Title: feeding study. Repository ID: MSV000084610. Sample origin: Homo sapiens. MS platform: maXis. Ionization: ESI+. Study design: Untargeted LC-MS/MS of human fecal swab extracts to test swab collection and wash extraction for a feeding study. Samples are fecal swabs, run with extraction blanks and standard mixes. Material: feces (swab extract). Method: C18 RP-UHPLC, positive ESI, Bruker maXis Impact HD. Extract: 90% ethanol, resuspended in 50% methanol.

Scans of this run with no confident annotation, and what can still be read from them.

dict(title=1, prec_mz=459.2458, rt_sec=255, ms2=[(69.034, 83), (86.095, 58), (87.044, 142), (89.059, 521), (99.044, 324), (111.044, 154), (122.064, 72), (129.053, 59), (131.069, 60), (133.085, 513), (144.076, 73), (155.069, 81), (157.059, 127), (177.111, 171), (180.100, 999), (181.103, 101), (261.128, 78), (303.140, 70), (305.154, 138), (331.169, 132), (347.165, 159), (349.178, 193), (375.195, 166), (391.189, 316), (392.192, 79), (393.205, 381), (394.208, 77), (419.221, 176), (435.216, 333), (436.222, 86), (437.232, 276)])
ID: By mass alone: 144.076 C5H10N3O2+, 89.059 C4H9O2+, 87.044 C4H7O2+, 86.095 C5H12N+. Possible markers: 89.059 (polyethylene glycol unit).

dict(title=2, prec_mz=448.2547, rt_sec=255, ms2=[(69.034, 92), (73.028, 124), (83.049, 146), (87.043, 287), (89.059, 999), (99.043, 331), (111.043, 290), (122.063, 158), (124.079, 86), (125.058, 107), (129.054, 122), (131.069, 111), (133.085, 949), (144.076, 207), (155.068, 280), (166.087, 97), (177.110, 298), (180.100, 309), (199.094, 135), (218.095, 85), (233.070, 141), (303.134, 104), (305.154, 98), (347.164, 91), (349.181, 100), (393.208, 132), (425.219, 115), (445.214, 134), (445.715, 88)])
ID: By mass alone: 89.059 C4H9O2+, 87.043 C4H7O2+, 73.028 C3H5O2+, 69.034 C4H5O+. Possible markers: 89.059 (polyethylene glycol unit).

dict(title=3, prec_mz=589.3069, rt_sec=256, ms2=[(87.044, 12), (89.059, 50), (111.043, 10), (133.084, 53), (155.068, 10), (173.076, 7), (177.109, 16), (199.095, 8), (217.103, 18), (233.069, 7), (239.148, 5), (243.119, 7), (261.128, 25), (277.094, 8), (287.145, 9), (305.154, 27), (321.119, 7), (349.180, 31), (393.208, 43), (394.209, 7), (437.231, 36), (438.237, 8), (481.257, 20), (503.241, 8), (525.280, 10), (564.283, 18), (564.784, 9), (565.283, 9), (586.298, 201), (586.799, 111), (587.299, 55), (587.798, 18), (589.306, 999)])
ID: By mass alone: 89.059 C4H9O2+, 87.044 C4H7O2+. Possible markers: 89.059 (polyethylene glycol unit).

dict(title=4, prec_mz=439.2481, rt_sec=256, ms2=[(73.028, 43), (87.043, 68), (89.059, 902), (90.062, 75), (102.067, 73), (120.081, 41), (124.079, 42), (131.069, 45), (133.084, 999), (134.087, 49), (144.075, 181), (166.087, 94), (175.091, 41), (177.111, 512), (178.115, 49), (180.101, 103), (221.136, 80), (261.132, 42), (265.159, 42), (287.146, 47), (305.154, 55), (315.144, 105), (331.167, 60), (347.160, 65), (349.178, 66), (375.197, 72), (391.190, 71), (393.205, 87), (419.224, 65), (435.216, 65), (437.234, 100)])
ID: By mass alone: 166.087 C9H12NO2+, 89.059 C4H9O2+, 87.043 C4H7O2+. Possible markers: 89.059 (polyethylene glycol unit).

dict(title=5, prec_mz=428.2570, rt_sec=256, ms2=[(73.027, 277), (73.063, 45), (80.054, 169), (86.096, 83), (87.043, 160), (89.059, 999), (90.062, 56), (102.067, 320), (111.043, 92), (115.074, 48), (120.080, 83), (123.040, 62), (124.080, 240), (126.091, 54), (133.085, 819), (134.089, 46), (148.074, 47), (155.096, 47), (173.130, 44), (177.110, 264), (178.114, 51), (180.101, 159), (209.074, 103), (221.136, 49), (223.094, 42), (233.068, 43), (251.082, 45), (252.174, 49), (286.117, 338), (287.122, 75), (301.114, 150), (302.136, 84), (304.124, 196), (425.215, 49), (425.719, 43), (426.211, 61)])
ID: By mass alone: 89.059 C4H9O2+, 87.043 C4H7O2+, 86.096 C5H12N+, 73.027 C3H5O2+. Possible markers: 89.059 (polyethylene glycol unit).

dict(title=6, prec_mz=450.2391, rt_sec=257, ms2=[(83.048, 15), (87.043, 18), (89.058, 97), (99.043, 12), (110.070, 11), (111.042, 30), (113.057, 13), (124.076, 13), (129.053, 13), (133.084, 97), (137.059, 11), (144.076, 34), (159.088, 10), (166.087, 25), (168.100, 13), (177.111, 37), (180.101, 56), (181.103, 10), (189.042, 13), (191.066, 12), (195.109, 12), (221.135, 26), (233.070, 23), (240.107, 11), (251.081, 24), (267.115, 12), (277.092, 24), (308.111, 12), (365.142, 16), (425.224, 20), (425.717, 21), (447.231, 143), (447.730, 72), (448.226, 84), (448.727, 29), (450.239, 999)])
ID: By mass alone: 166.087 C9H12NO2+, 144.076 C5H10N3O2+, 87.043 C4H7O2+.

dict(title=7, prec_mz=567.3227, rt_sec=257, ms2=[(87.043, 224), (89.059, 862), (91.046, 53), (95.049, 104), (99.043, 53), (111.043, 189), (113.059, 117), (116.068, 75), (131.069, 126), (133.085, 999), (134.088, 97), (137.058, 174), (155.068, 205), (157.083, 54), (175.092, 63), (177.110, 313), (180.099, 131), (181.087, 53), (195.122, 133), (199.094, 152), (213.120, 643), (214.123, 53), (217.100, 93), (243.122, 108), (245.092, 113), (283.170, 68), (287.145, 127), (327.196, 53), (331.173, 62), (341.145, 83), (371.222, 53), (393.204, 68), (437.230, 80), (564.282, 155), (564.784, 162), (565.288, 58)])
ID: By mass alone: 89.059 C4H9O2+, 87.043 C4H7O2+. Possible markers: 89.059 (polyethylene glycol unit).

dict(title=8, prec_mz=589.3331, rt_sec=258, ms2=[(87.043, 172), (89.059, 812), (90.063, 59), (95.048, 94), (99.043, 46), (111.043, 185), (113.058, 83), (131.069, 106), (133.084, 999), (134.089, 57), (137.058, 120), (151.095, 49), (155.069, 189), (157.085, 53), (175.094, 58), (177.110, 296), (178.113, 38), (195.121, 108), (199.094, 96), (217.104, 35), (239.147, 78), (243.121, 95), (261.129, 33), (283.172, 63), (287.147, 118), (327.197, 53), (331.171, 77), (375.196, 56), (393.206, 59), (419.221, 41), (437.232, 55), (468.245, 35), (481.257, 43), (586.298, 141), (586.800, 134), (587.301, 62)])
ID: By mass alone: 89.059 C4H9O2+, 87.043 C4H7O2+. Possible markers: 89.059 (polyethylene glycol unit).

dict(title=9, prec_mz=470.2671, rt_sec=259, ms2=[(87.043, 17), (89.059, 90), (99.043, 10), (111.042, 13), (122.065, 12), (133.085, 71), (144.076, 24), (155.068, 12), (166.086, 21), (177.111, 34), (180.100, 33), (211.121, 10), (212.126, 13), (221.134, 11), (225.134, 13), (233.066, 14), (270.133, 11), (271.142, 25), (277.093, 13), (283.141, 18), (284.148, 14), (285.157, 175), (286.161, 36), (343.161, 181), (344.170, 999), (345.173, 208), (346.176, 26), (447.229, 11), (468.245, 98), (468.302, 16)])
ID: By mass alone: 89.059 C4H9O2+. Tentative formulas, best first: C23H40N3O5S+ (score 0.10, explains 88%).

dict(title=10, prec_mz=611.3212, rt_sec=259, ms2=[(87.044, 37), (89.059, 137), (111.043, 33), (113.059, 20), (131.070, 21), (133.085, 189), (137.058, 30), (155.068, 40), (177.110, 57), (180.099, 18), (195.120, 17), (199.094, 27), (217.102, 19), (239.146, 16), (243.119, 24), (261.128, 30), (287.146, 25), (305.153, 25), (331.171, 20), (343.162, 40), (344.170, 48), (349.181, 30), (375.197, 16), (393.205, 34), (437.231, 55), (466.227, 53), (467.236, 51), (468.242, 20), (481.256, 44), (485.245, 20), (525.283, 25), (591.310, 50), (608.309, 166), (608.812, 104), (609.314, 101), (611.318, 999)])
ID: By mass alone: 89.059 C4H9O2+, 87.044 C4H7O2+. Possible markers: 89.059 (polyethylene glycol unit).

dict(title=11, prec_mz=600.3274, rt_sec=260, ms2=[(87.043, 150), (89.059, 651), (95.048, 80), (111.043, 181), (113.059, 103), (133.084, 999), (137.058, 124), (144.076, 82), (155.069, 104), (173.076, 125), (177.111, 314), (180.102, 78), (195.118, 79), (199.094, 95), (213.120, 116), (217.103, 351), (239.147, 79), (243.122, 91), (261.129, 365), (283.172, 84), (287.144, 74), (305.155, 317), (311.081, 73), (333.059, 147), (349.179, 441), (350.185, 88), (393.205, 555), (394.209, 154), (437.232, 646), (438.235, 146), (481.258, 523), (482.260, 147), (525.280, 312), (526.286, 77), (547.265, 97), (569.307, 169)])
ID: By mass alone: 144.076 C5H10N3O2+, 89.059 C4H9O2+, 87.043 C4H7O2+. Possible markers: 89.059 (polyethylene glycol unit).

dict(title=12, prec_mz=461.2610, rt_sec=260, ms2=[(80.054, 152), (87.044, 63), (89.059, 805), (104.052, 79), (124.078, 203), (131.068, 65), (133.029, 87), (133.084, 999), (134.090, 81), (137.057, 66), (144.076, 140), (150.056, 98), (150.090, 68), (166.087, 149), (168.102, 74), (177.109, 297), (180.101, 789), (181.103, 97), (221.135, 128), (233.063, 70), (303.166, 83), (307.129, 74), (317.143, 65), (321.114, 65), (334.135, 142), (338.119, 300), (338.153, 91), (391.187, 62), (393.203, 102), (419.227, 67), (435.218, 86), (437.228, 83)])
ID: By mass alone: 89.059 C4H9O2+, 87.044 C4H7O2+. Possible markers: 89.059 (polyethylene glycol unit).

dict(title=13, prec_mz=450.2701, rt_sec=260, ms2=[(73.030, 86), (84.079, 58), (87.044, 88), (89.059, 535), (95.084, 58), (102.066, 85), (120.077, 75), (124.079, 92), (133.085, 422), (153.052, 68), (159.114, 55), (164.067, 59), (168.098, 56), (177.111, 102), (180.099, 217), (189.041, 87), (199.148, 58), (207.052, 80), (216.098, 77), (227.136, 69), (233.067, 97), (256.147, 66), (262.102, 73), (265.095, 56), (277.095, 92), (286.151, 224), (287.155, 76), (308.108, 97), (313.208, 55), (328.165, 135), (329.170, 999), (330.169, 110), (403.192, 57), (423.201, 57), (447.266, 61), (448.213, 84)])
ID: By mass alone: 89.059 C4H9O2+, 87.044 C4H7O2+. Possible markers: 89.059 (polyethylene glycol unit).

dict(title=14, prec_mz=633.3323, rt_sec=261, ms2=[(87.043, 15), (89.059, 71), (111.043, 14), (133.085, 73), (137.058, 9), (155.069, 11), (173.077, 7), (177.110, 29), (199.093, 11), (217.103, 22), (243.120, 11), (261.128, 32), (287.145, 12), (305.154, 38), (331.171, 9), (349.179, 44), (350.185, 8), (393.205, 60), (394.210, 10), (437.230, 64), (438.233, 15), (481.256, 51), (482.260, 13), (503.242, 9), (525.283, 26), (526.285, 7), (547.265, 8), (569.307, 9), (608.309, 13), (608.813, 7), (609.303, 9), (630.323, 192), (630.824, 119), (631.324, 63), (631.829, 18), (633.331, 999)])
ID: By mass alone: 89.059 C4H9O2+, 87.043 C4H7O2+. Possible markers: 89.059 (polyethylene glycol unit).

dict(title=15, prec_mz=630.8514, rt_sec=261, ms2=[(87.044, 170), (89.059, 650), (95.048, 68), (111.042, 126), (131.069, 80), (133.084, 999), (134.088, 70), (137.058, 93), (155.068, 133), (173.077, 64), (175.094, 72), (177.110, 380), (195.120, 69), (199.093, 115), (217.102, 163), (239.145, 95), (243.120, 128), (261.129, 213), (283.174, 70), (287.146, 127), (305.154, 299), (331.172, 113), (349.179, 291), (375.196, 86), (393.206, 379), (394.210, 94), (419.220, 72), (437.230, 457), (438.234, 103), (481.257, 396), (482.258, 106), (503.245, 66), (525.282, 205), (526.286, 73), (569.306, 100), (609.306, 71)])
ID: By mass alone: 89.059 C4H9O2+, 87.044 C4H7O2+. Possible markers: 89.059 (polyethylene glycol unit).
